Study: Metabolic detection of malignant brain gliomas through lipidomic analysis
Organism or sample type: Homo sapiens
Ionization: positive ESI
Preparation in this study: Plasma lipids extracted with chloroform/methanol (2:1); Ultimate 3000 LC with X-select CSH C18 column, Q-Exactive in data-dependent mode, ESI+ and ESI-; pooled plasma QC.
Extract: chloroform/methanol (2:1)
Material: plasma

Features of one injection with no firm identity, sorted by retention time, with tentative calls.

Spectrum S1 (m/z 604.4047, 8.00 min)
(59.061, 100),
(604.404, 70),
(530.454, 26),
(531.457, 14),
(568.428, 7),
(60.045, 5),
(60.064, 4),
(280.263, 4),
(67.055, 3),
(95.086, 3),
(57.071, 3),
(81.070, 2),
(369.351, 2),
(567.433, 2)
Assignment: Ion formula probably C31H58NO10+. This spectrum alone may not be enough to confirm it. Some main peaks are unassigned, so the spectrum may be mixed.

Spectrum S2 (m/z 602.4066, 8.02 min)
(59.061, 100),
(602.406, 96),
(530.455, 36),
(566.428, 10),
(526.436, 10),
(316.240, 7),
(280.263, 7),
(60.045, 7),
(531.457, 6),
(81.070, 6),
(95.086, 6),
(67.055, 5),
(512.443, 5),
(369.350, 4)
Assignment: Fragments with one fitting formula: 95.086 C7H11+, 81.070 C6H9+, 67.055 C5H7+, 60.045 C2H6NO+, 59.061 C2H7N2+.

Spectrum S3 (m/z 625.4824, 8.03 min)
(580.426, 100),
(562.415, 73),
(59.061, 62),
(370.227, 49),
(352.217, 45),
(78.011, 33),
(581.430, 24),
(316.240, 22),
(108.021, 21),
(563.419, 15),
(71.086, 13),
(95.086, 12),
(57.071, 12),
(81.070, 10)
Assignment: Mass differences fit C2H7N to 580.426. Fragments with one fitting formula: 95.086 C7H11+, 81.070 C6H9+, 71.086 C5H11+, 59.061 C2H7N2+, 57.071 C4H9+.
